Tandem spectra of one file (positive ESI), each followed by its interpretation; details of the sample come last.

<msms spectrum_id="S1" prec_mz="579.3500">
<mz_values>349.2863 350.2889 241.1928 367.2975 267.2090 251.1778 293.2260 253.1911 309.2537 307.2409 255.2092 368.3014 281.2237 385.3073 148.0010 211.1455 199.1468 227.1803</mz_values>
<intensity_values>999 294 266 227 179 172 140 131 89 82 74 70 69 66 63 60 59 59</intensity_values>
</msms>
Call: Best ion formula, uncertain: C32H51O9+. Likely class: Steroids and steroid derivatives. Confidence 0.55. Observed at 299 s.
Peak formulas, by exact mass: m/z 385.3073 C26H41O2+ | m/z 367.2975 C26H39O+ | m/z 349.2863 C26H37+ | m/z 307.2409 C23H31+ | m/z 293.2260 C22H29+ | m/z 281.2237 C21H29+ | m/z 267.2090 C20H27+ | m/z 255.2092 C19H27+ | m/z 251.1778 C19H23+ | m/z 241.1928 C18H25+ | m/z 227.1803 C17H23+ | m/z 199.1468 C15H19+

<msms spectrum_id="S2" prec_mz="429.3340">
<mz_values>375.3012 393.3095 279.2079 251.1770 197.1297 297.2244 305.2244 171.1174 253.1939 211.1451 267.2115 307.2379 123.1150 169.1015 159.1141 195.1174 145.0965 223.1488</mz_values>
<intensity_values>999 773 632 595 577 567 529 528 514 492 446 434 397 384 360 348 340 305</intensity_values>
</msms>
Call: Best ion formula, uncertain: C28H45O3+. May be an in-source fragment. Much of the strong signal is not assigned to this ion. Observed at 302 s.

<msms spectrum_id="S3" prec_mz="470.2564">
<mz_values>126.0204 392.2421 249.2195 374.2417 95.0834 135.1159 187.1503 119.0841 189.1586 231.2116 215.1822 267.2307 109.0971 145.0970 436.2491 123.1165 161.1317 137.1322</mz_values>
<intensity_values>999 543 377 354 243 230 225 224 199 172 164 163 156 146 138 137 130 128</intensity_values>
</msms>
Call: Best ion formula, uncertain: C24H40NO6S+. Confidence 0.66. Observed at 244 s.
Peak formulas, by exact mass: m/z 267.2307 C17H31O2+ | m/z 249.2195 C17H29O+ | m/z 215.1822 C13H27S+ | m/z 187.1503 C11H23S+ | m/z 161.1317 C12H17+ | m/z 137.1322 C10H17+ | m/z 135.1159 C10H15+ | m/z 126.0204 C2H8NO3S+ | m/z 123.1165 C9H15+ | m/z 119.0841 C9H11+

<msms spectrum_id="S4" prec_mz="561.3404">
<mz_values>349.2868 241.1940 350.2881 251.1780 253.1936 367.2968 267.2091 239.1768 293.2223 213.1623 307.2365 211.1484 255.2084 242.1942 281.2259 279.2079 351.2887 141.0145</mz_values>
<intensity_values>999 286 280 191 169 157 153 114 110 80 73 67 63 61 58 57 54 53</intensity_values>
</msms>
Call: Best ion formula, uncertain: C32H49O8+. Confidence 0.76. Observed at 299 s.
Peak formulas, by exact mass: m/z 367.2968 C26H39O+ | m/z 349.2868 C26H37+ | m/z 281.2259 C21H29+ | m/z 279.2079 C21H27+ | m/z 267.2091 C20H27+ | m/z 255.2084 C19H27+ | m/z 253.1936 C19H25+ | m/z 251.1780 C19H23+ | m/z 241.1940 C18H25+ | m/z 239.1768 C18H23+ | m/z 213.1623 C16H21+ | m/z 211.1484 C16H19+

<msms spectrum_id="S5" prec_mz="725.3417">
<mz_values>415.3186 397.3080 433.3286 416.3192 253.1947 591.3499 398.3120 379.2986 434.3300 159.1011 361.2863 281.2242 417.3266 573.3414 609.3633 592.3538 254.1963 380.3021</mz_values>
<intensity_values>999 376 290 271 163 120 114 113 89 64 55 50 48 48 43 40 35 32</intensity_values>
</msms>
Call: Best ion formula, uncertain: C33H57O15S+. Likely class: Steroids and steroid derivatives. Confidence 0.76. Observed at 243 s.
Peak formulas, by exact mass: m/z 609.3633 C30H57O10S+ | m/z 591.3499 C30H55O9S+ | m/z 573.3414 C30H53O8S+ | m/z 433.3286 C27H45O4+ | m/z 415.3186 C27H43O3+ | m/z 397.3080 C27H41O2+ | m/z 361.2863 C27H37+ | m/z 281.2242 C21H29+ | m/z 253.1947 C19H25+ | m/z 159.1011 C8H15O3+

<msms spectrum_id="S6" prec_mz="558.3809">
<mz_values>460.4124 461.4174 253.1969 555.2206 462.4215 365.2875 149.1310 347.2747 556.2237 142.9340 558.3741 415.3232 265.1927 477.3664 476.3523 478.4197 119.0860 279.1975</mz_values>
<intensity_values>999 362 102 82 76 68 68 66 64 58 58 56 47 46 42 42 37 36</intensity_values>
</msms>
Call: Best ion formula, uncertain: C30H56NO6S+. Confidence 0.53. Observed at 273 s.
Peak formulas, by exact mass: m/z 460.4124 C30H54NO2+ | m/z 347.2747 C23H39S+ | m/z 265.1927 C20H25+ | m/z 149.1310 C11H17+

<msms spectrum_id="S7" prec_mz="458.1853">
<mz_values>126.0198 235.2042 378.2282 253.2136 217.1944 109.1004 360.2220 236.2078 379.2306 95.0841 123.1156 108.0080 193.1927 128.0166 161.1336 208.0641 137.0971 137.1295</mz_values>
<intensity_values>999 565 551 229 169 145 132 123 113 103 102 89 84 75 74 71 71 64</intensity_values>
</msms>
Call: Losses from the precursor: SO3 to 378.2282. Small ions: 137.0971 C9H13O+. No confident formula. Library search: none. Observed at 240 s.

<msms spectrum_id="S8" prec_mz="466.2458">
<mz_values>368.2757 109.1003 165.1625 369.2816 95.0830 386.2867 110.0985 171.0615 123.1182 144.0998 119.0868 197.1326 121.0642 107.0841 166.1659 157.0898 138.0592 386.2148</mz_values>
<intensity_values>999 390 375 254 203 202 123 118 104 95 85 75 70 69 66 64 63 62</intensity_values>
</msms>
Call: Best ion formula, uncertain: C25H37O8+. What was isolated is the M+1 isotope of that ion. Observed at 239 s.

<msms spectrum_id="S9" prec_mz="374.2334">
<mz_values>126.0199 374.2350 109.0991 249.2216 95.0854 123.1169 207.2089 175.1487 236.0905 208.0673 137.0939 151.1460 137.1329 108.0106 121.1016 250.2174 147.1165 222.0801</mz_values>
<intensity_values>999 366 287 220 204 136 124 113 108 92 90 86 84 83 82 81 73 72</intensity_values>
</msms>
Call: Best ion formula, uncertain: C19H36NO4S+. Confidence 0.77. Observed at 260 s.
Peak formulas, by exact mass: m/z 374.2350 C19H36NO4S+ precursor | m/z 250.2174 C16H28NO+ | m/z 249.2216 C17H29O+ | m/z 222.0801 C8H16NO4S+ | m/z 207.2089 C15H27+ | m/z 175.1487 C13H19+ | m/z 147.1165 C11H15+ | m/z 137.1329 C10H17+ | m/z 126.0199 C5H4NO3+ | m/z 123.1169 C9H15+ | m/z 121.1016 C9H13+ | m/z 108.0106 C2H6NO2S+ | m/z 95.0854 C7H11+

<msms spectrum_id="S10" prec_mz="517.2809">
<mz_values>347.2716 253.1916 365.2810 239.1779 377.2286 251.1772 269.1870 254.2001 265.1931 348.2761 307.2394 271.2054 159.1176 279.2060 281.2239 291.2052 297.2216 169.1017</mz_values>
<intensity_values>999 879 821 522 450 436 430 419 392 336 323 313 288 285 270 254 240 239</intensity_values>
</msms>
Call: Best ion formula, uncertain: C26H45O8S+. Likely class: Steroids and steroid derivatives. This scan alone may not settle the call. Confidence 0.72. Observed at 275 s.
Peak formulas, by exact mass: m/z 377.2286 C22H33O5+ | m/z 307.2394 C23H31+ | m/z 297.2216 C18H33OS+ | m/z 281.2239 C21H29+ | m/z 271.2054 C19H27O+ | m/z 269.1870 C19H25O+ | m/z 265.1931 C20H25+ | m/z 251.1772 C19H23+ | m/z 239.1779 C18H23+ | m/z 169.1017 C13H13+ | m/z 159.1176 C12H15+

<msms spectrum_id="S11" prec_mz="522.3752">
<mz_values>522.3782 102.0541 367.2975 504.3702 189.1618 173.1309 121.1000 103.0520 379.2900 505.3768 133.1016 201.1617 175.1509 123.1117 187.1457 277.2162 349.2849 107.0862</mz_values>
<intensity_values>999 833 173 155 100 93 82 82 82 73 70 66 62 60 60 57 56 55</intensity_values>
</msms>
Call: Best ion formula, uncertain: C30H52NO6+. Confidence 0.66. Observed at 268 s.
Peak formulas, by exact mass: m/z 522.3782 C30H52NO6+ precursor | m/z 504.3702 C30H50NO5+ | m/z 277.2162 C18H29O2+ | m/z 201.1617 C15H21+ | m/z 189.1618 C14H21+ | m/z 173.1309 C13H17+ | m/z 133.1016 C10H13+ | m/z 121.1000 C9H13+ | m/z 107.0862 C8H11+ | m/z 102.0541 C4H8NO2+

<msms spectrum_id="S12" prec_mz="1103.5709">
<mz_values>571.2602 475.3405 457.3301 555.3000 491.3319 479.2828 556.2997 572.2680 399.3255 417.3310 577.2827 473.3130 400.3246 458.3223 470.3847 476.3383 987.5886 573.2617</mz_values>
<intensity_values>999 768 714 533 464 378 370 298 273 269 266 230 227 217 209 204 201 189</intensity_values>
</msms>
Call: The ion is C54H96KO16S2+. This ion alone may not settle the call. Confidence 0.92. Observed at 291 s.

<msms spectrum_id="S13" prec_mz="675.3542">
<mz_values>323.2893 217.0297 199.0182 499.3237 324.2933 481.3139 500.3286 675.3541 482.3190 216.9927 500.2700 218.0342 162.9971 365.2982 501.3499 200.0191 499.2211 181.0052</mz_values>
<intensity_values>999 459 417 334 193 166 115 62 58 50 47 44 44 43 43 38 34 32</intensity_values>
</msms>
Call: Best ion formula, uncertain: C35H56KO10+. This ion alone may not settle the call. Confidence 0.54. Observed at 297 s.
Peak formulas, by exact mass: m/z 675.3541 C35H56KO10+ precursor | m/z 481.3139 C27H45O7+

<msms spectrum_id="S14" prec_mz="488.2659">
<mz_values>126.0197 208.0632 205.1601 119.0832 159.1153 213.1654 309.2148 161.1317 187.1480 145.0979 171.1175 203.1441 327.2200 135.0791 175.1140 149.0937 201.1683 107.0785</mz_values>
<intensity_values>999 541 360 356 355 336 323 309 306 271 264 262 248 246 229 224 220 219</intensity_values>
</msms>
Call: Best ion formula, uncertain: C27H38NO7+. This ion alone may not settle the call. Confidence 0.60. Observed at 244 s.
Peak formulas, by exact mass: m/z 213.1654 C16H21+ | m/z 205.1601 C14H21O+ | m/z 203.1441 C14H19O+ | m/z 187.1480 C14H19+ | m/z 171.1175 C13H15+ | m/z 161.1317 C12H17+ | m/z 159.1153 C12H15+ | m/z 135.0791 C9H11O+ | m/z 126.0197 C5H4NO3+

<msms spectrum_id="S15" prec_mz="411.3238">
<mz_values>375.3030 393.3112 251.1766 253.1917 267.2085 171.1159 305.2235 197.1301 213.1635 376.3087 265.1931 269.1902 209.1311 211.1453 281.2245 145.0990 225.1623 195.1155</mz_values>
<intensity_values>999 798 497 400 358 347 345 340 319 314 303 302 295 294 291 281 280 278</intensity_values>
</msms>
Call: Best ion formula, uncertain: C28H43O2+. Confidence 0.60. Observed at 302 s.
Peak formulas, by exact mass: m/z 393.3112 C28H41O+ | m/z 375.3030 C28H39+ | m/z 281.2245 C21H29+ | m/z 269.1902 C19H25O+ | m/z 267.2085 C20H27+ | m/z 265.1931 C20H25+ | m/z 251.1766 C19H23+ | m/z 225.1623 C17H21+ | m/z 213.1635 C16H21+ | m/z 209.1311 C16H17+ | m/z 195.1155 C15H15+ | m/z 171.1159 C13H15+

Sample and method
Source given for the study: animalia
Instrument: maXis
Preparation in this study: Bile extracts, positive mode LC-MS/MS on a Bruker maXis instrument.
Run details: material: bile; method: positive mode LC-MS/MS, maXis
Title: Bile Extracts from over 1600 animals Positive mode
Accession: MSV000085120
